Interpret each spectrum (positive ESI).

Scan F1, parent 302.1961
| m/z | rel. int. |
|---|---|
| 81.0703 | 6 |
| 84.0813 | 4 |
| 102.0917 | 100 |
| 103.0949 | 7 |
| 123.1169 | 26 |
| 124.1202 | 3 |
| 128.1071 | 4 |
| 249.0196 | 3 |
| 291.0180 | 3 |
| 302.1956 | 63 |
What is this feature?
[M+H]+ of C15H27NO5; best candidate, uncertain: CC1(C)CC(OC(=O)CCC(=O)O)CC(C)(C)N1CCO. Estimated probability 0.66. Elutes at 57 s.
Fragment ions: 81.0703 C6H9+ | 102.0917 C5H12NO+ | 123.1169 C9H15+ | 302.1956 C15H28NO5+ (precursor)
Possible structures for C15H27NO5 [M+H]+ (probability): CC1(C)CC(OC(=O)CCC(=O)O)CC(C)(C)N1CCO: 66% | CC1(C)CC(O)CC(C)(C)N1CCOC(=O)CCC(=O)O: 5% | CCON1C(C)(C)CC(OC(=O)CCC(=O)O)CC1(C)C: 4% | CC(O)N1C(C)(C)CC(OC(=O)CCC(=O)O)CC1(C)C: 3% | other: 22%

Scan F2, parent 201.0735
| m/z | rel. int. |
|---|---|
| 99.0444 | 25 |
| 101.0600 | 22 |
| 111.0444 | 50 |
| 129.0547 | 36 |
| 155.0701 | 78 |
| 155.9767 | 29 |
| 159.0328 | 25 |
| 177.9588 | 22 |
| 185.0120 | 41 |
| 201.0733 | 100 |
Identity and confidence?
Tentative composition C7H14NaO5+. The call may need more than this one scan. Elutes at 58 s.

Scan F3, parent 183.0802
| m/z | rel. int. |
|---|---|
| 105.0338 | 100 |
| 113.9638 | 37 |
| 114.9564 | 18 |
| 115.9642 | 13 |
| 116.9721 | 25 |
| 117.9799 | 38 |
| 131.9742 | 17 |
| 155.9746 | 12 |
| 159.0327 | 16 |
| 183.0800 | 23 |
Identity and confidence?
Likely Benzophenone, O=C(c1ccccc1)c1ccccc1 (C13H10O, [M+H]+). Much of the strong signal is not assigned to this ion. Elutes at 58 s.

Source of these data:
Source: Homo sapiens
Instrument: Q Exactive
Study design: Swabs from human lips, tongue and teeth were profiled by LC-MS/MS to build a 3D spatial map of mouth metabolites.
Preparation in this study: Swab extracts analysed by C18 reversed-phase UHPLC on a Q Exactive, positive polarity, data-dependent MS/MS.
Material: mouth swab
Method: C18 RP-UHPLC, Q Exactive, positive mode
Title: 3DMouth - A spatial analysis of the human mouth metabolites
